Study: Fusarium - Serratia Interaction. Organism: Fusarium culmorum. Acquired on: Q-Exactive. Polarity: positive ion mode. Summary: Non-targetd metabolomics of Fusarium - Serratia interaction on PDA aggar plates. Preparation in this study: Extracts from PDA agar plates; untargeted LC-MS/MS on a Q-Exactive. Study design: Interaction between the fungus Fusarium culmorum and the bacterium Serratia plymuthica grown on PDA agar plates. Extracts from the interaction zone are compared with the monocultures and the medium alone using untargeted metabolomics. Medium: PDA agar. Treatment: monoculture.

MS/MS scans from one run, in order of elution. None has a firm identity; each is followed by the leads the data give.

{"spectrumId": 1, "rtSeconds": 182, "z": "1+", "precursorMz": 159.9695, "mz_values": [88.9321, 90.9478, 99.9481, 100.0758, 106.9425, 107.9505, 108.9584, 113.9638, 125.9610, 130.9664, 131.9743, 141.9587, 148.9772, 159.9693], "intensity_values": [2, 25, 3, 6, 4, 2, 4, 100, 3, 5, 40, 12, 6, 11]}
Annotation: Reads as inorganic or metal-containing ion. Estimated probability 0.80.

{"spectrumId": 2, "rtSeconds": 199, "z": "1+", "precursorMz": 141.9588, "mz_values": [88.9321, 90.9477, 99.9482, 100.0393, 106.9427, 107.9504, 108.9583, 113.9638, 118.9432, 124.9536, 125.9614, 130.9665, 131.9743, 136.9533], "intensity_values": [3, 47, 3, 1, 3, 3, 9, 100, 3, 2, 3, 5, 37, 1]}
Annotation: Reads as inorganic or metal-containing ion. Estimated probability 0.80.

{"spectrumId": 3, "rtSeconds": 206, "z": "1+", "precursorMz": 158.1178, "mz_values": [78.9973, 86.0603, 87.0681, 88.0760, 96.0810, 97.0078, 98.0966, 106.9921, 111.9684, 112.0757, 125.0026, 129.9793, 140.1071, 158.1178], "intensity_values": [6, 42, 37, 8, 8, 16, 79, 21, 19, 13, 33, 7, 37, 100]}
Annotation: Precursor loses H2O to 140.1071, C2H6O to 112.0757, C2H4O2 to 98.0966. Ion C8H16NO2+, likely [M+H]+ of C8H15NO2; structure open. Estimated probability 0.75.

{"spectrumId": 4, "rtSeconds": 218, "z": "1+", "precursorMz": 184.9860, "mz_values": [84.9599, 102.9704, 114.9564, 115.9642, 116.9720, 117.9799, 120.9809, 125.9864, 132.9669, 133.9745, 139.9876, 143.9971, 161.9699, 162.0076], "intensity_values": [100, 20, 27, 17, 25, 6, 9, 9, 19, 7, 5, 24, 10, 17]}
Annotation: Reads as inorganic or metal-containing ion. Estimated probability 0.80.

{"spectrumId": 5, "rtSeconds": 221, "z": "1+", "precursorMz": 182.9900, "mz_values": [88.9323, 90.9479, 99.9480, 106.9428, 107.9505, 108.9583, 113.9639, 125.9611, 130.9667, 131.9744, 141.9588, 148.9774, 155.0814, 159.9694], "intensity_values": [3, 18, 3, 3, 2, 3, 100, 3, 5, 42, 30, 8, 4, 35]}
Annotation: Reads as inorganic or metal-containing ion. Estimated probability 0.80.

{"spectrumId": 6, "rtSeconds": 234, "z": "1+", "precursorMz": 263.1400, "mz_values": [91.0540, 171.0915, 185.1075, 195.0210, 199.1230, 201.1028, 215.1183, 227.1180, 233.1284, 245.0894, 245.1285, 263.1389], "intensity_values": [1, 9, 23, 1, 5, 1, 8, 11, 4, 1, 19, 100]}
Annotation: Precursor loses H2O to 245.1285, CH2O to 233.1284, 2 H2O to 227.1180, CH2O2 + H2O to 199.1230. Ion C14H19N2O3+, likely [M+H]+ of C14H18N2O3; structure open. Estimated probability 0.86.

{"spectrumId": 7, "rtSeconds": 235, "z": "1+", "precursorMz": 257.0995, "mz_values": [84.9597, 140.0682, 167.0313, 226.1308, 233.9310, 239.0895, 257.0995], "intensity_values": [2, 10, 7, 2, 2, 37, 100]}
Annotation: Precursor loses H2O to 239.0895. Best ion formula, uncertain: C10H18NaO6+. Estimated probability 0.82.

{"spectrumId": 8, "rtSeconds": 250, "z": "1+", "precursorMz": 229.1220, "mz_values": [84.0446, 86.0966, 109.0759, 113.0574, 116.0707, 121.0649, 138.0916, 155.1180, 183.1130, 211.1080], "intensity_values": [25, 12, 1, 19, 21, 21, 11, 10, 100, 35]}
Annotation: Small ions: 121.0649 C8H9O+, 86.0966 C5H12N+. No formula scored well. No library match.

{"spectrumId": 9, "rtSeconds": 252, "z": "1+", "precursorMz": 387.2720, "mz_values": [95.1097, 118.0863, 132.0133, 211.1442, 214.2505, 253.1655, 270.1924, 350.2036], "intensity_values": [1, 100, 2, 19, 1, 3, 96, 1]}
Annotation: Best ion formula, uncertain: C17H35N6O4+. Estimated probability 0.64.

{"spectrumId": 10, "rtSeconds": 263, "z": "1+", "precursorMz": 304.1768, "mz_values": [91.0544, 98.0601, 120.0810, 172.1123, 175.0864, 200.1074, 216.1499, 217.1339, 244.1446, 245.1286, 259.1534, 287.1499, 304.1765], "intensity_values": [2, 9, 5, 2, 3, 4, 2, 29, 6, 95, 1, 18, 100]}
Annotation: Precursor loses NH3 to 287.1499. [M+H]+ of C15H21N5O2; probably N=C(N)NCCCC1NC(=O)C(Cc2ccccc2)NC1=O or a near isomer. Likely class: Carboxylic acids and derivatives. Estimated probability 0.75.
Ranked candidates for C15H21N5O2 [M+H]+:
75% N=C(N)NCCCC1NC(=O)C(Cc2ccccc2)NC1=O
25% none of these

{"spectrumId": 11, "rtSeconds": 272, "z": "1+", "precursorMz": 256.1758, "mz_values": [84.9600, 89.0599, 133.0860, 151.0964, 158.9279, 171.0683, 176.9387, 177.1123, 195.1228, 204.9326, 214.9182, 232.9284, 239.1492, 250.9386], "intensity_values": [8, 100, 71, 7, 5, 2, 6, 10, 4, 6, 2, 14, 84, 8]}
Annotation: Precursor loses NH3 to 239.1492. Likely pentaethylene glycol, OCCOCCOCCOCCOCCO (C10H22O6, [M+NH4]+). Likely class: Organooxygen compounds. Estimated probability 0.90.
Ranked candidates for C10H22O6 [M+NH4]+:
90% pentaethylene glycol, OCCOCCOCCOCCOCCO
10% none of these

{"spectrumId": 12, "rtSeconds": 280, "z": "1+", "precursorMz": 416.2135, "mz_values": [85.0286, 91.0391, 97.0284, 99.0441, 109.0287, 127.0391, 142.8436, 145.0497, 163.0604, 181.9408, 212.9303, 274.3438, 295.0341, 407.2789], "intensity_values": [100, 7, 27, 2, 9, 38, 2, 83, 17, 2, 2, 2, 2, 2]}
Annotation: Tentatively CCCCOC1OC(CO)C(OC2OC(CO)C(O)C(O)C2O)C(O)C1O or a related isomer (C16H30O11, [M+NH4]+). Estimated probability 0.52.
Ranked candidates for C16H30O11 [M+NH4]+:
34% CCCCOC1OC(CO)C(OC2OC(CO)C(O)C(O)C2O)C(O)C1O
66% none of these

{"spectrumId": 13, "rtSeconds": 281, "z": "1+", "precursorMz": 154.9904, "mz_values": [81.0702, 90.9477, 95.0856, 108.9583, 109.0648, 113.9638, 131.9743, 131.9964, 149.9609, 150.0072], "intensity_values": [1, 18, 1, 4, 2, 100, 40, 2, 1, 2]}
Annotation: Reads as inorganic or metal-containing ion. Estimated probability 0.80.

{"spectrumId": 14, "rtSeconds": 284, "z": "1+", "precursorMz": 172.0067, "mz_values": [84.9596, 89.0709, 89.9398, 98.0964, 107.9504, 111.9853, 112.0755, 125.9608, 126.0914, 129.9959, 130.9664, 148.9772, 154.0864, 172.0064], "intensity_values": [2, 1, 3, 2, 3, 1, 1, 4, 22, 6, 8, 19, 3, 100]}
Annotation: Reads as inorganic or metal-containing ion. Estimated probability 0.80.

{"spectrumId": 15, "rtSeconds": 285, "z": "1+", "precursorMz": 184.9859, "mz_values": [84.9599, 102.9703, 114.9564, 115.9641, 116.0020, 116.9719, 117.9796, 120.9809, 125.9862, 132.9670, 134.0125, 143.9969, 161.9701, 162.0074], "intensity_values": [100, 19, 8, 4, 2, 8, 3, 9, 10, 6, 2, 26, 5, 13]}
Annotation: Reads as inorganic or metal-containing ion. Estimated probability 0.80.

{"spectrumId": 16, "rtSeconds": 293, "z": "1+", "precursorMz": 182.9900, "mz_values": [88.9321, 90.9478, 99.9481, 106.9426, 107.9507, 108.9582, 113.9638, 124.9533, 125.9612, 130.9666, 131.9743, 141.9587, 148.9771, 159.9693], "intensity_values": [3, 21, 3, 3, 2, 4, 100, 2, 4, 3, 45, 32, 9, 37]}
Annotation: Reads as inorganic or metal-containing ion. Estimated probability 0.80.

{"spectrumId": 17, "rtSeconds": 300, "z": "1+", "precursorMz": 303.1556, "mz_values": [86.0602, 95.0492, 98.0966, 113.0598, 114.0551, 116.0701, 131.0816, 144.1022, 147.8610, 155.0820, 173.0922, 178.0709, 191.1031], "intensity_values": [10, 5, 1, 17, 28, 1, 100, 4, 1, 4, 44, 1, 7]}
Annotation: Tentatively CC(=O)NC(CCCN(O)C(=O)C=C(C)CCO)C(=O)O (C13H22N2O6, [M+H]+). Estimated probability 0.67.
Ranked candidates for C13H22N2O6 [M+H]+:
67% CC(=O)NC(CCCN(O)C(=O)C=C(C)CCO)C(=O)O
33% none of these

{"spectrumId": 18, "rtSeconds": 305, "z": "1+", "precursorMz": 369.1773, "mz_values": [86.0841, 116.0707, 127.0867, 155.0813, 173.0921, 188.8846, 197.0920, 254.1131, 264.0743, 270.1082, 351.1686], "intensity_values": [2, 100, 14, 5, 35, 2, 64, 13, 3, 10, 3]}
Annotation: Best ion formula, uncertain: C16H25N4O6+. Estimated probability 0.85.

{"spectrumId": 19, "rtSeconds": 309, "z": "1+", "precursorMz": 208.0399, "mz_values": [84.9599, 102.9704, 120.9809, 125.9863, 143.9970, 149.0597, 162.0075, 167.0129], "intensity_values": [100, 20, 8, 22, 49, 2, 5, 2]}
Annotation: Probably not a sample metabolite as such: calcium adduct ion, CaC7H10N3O2+. Estimated probability 0.80.

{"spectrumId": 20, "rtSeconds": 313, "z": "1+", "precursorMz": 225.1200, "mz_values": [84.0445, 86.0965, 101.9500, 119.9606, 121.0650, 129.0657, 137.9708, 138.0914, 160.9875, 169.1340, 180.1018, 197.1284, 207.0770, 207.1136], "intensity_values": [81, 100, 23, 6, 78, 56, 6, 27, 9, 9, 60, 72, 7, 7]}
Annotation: Small ions: 129.0657 C5H9N2O2+, 86.0965 C5H12N+, 84.0445 C4H6NO+. No formula scored well. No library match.

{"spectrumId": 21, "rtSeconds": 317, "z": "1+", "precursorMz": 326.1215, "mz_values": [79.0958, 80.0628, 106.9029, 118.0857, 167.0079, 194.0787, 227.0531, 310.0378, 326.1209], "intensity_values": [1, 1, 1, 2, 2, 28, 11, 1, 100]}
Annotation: Precursor loses C5H8O4 to 194.0787. Best ion formula, uncertain: C13H21NNaO7+. Another ion of the same compound would help confirm this. Estimated probability 0.69.

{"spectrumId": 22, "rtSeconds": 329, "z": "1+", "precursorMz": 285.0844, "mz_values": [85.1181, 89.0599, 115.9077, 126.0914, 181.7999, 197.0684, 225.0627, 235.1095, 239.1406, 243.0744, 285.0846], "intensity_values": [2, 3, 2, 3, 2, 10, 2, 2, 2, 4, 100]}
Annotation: Precursor loses C2H2O to 243.0744, C2H4O2 to 225.0627. Best ion formula, uncertain: C13H14N2NaO4+. Estimated probability 0.87.

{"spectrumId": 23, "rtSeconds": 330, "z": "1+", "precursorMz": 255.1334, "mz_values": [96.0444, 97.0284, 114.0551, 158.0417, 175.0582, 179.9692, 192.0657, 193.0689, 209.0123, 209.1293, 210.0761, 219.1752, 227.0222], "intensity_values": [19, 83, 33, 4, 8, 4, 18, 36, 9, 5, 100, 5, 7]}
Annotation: Precursor loses C2H7N to 210.0761. Small ions: 114.0551 C5H8NO2+, 97.0284 C5H5O2+, 96.0444 C5H6NO+. No formula scored well. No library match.

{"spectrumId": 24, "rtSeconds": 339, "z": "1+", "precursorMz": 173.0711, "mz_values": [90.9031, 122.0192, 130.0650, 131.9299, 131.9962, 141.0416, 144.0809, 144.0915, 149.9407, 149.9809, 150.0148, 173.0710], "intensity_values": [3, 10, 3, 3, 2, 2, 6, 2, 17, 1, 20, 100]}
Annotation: Precursor loses HNCO to 130.0650. Small ions: 130.0650 C9H8N+. No formula scored well. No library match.

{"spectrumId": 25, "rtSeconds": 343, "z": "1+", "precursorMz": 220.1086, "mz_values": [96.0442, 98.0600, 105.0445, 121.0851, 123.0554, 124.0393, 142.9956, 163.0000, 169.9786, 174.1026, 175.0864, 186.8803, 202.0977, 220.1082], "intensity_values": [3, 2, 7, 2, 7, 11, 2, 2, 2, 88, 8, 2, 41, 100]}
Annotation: Precursor loses H2O to 202.0977, CH2O2 to 174.1026. Likely N-(2-oxopiperidin-3-yl)pyridine-2-carboxamide, O=C(NC1CCCNC1=O)c1ccccn1 (C11H13N3O2, [M+H]+). Estimated probability 0.75.
Ranked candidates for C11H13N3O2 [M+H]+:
75% N-(2-oxopiperidin-3-yl)pyridine-2-carboxamide, O=C(NC1CCCNC1=O)c1ccccn1
25% none of these

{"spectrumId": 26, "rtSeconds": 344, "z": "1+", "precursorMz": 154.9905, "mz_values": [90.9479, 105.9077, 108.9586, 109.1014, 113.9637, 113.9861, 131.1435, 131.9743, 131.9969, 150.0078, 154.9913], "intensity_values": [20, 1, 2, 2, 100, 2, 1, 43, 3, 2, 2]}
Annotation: Reads as inorganic or metal-containing ion. Estimated probability 0.80.

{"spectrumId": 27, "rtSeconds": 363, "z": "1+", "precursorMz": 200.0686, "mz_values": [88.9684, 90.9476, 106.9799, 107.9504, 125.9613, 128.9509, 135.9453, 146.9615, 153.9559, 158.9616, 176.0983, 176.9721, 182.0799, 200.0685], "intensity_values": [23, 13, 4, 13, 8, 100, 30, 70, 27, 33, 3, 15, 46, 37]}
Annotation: Composition C10H11NNaO2+; not identified further. Another ion of the same compound would help confirm this. Much of the strong signal is not assigned to this ion.

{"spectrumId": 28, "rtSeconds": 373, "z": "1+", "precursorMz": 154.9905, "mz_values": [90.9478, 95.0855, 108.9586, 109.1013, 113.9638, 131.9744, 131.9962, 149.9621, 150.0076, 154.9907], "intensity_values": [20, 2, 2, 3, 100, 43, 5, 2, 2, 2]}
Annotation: Reads as inorganic or metal-containing ion. Estimated probability 0.80.

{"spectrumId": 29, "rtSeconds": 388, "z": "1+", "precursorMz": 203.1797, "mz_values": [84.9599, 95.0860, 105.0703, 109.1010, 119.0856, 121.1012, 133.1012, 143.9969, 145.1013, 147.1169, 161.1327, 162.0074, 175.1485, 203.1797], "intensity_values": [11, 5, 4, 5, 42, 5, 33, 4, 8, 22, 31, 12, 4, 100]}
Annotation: Precursor loses C3H6 to 161.1327, C4H8 to 147.1169. Composition C15H23+; not identified further. A better scan would help confirm this. Estimated probability 0.98.
